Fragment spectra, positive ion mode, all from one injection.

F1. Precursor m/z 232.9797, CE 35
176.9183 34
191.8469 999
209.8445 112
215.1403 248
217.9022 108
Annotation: Reads as inorganic or metal-containing ion. This scan alone may not settle the call. RT = 6.5 min

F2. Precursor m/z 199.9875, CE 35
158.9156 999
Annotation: Reads as inorganic or metal-containing ion. RT = 7.1 min

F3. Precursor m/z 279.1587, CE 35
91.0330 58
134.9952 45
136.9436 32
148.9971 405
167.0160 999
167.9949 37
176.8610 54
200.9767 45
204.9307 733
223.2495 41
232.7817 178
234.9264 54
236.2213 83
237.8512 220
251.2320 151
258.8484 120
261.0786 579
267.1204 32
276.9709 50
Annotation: Tentative composition C16H23O4+. This scan alone may not settle the call. Some main peaks are unassigned, so the spectrum may be mixed. RT = 6.0 min

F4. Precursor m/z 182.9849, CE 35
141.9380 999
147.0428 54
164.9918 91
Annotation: Reads as inorganic or metal-containing ion. This scan alone may not settle the call. The spectrum may be mixed. RT = 7.3 min

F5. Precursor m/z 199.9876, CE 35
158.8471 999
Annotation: Reads as inorganic or metal-containing ion. RT = 6.2 min

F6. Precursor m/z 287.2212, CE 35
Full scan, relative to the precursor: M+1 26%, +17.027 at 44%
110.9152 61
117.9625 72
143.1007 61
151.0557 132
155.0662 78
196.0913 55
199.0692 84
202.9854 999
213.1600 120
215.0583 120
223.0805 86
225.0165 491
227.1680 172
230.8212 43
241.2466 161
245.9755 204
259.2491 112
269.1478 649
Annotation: Tentative composition C16H31O4+. This scan alone may not settle the call. Some main peaks are unassigned, so the spectrum may be mixed. RT = 7.4 min

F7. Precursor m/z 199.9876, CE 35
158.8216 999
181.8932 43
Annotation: Reads as inorganic or metal-containing ion. RT = 5.1 min

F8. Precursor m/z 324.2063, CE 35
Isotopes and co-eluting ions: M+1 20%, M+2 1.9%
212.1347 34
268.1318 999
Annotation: Tentative composition C20H26N3O+. This scan alone may not settle the call. Some main peaks are unassigned, so the spectrum may be mixed. RT = 6.2 min

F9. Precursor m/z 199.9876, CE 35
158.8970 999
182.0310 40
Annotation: Reads as inorganic or metal-containing ion. RT = 5.7 min

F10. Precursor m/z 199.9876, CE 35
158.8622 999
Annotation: Reads as inorganic or metal-containing ion. RT = 7.5 min

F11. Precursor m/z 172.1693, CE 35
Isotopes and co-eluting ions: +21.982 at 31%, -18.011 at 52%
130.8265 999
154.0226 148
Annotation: Tentative composition C10H22NO+. Some main peaks are unassigned, so the spectrum may be mixed. RT = 5.4 min

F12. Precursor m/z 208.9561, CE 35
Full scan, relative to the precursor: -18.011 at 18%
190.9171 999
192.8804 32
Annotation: Reads as inorganic or metal-containing ion. RT = 0.4 min

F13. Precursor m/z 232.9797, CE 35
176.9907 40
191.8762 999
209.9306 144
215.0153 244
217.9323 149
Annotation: Reads as inorganic or metal-containing ion. RT = 7.1 min

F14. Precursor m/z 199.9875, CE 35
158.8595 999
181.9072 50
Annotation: Reads as inorganic or metal-containing ion. The spectrum may be mixed. RT = 6.6 min

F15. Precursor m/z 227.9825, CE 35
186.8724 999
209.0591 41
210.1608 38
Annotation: Reads as inorganic or metal-containing ion. This scan alone may not settle the call. RT = 5.3 min

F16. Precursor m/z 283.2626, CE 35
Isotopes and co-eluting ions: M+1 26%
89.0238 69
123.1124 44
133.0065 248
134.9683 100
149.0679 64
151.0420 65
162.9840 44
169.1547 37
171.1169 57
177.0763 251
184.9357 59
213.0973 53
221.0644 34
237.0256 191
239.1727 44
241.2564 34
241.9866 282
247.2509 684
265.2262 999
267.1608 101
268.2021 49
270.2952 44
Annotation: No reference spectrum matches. No formula scored well. RT = 6.5 min

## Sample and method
Listed for the study as a whole: Petroselinum crispum, blank sample
Acquired on: LTQ-FT (Thermo Fisher Scientific)
Run details: organism: Petroselinum crispum; treatment: cultivation shelf grown, 34S labeled; tissue: shoot; cultivar: Paramount
Title: LC-MS analysis of parsley
Repository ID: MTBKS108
